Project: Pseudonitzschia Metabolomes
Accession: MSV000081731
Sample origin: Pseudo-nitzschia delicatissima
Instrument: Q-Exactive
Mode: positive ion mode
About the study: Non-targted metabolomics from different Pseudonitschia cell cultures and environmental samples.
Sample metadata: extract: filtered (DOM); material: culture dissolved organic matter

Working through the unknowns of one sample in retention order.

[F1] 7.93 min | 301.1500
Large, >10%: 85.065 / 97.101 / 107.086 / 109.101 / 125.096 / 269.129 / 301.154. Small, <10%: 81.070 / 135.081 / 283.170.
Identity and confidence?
Low-mass fragments fit 97.101 C7H13+, 85.065 C5H9O+, 81.070 C6H9+. Candidate ion formulas, none certain: C11H25O9+ (66% of fragment height). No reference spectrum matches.

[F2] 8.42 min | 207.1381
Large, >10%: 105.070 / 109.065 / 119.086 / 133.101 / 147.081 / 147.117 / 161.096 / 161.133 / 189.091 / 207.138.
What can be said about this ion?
Neutral losses: CH2O2 to 161.133, C2H6O to 161.096, C2H4O2 to 147.117. Ion formula C13H19O2+; adduct and structure open.

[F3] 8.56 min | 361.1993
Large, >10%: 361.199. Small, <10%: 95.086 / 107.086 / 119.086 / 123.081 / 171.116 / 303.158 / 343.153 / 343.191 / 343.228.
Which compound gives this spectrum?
Best ion formula, uncertain: C19H30NaO5+.

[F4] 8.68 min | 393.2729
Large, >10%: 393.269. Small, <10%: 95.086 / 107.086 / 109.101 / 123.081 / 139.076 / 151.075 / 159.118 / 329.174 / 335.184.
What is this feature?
Low-mass fragments fit 159.118 C12H15+, 139.076 C8H11O2+, 123.081 C8H11O+, 107.086 C8H11+, 95.086 C7H11+. Formula: undetermined. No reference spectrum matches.

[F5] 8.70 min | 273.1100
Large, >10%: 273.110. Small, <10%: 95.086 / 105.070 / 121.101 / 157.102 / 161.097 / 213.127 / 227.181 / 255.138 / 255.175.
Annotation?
Ion C14H18NaO4+, likely [M+Na]+ of C14H18O4; structure open.

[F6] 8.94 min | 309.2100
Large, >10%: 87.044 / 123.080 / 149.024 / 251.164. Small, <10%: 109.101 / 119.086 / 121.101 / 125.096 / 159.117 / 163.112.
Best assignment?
Low-mass fragments fit 159.117 C12H15+, 121.101 C9H13+, 119.086 C9H11+, 87.044 C4H7O2+. Formula: undetermined. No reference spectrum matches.

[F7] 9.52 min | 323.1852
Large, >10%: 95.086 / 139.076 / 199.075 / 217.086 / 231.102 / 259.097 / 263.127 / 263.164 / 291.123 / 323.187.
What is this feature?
Neutral losses: C2H4O2 to 263.164. Best ion formula, uncertain: C18H27O5+.

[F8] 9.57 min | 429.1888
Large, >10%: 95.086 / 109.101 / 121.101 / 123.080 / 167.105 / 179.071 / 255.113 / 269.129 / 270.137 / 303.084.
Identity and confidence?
Low-mass fragments fit 123.080 C8H11O+, 121.101 C9H13+, 109.101 C8H13+, 95.086 C7H11+. Formula: undetermined. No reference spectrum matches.

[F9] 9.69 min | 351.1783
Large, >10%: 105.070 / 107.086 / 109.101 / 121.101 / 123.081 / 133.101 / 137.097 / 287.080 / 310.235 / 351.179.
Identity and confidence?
Low-mass fragments fit 137.097 C9H13O+, 123.081 C8H11O+, 121.101 C9H13+, 109.101 C8H13+, 105.070 C8H9+. Formula: undetermined. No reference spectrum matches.

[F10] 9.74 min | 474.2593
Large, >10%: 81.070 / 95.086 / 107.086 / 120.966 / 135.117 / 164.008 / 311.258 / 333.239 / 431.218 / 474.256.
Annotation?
Neutral losses: C2H8NO4P to 333.239. Low-mass fragments fit 135.117 C10H15+, 107.086 C8H11+, 95.086 C7H11+, 81.070 C6H9+. Formula: undetermined. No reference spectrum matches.

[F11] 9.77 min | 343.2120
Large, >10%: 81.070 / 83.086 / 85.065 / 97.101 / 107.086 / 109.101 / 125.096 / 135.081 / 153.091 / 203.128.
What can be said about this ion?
Low-mass fragments fit 135.081 C9H11O+, 125.096 C8H13O+, 107.086 C8H11+, 97.101 C7H13+, 85.065 C5H9O+. Candidate ion formulas, none certain: C18H31O6+ (94% of fragment height). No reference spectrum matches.

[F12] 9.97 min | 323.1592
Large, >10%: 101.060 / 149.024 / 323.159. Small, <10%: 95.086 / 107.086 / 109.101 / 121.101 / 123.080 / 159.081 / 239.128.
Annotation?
Low-mass fragments fit 123.080 C8H11O+, 121.101 C9H13+, 109.101 C8H13+, 101.060 C5H9O2+, 95.086 C7H11+. Candidate ion formulas, none certain: C16H23N2O5+ (94% of fragment height). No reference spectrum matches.

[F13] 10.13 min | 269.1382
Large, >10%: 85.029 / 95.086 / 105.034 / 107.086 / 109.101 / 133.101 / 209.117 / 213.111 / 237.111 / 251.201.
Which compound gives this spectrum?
Neutral losses: CH4O to 237.111, C2H4O2 to 209.117, C6H10O5 to 107.086. Ion C14H21O5+, likely [M+H]+ of C14H20O5; structure open.

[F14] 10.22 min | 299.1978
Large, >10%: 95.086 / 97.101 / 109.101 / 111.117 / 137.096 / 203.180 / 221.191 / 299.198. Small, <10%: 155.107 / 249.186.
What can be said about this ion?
Low-mass fragments fit 137.096 C9H13O+, 111.117 C8H15+, 109.101 C8H13+, 97.101 C7H13+, 95.086 C7H11+. Candidate ion formulas, none certain: C15H27N2O4+ (76% of fragment height). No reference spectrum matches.

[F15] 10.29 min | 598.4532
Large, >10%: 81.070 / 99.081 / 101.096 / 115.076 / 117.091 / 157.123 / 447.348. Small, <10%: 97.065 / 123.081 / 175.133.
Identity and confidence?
Ion C30H64NO10+, likely [M+NH4]+ of C30H60O10; structure open. Likely class: Organooxygen compounds.
Ranked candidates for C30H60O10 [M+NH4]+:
  C=CCOCC(C)OCC(C)OCC(C)OCC(C)OCC(C)OCC(C)OCC(C)OCC(C)OCC(C)O (in silico), p=16%
  C=CCOC(C)COC(C)COC(C)COC(C)COC(C)COC(C)COC(C)COC(C)COC(C)CO (in silico), p=4%
  1,5,9,13,17,21,25,29,33,37-decaoxacyclotetracontane, C1COCCCOCCCOCCCOCCCOCCCOCCCOCCCOCCCOCCCOC1, p=3%
  something else, p=77%
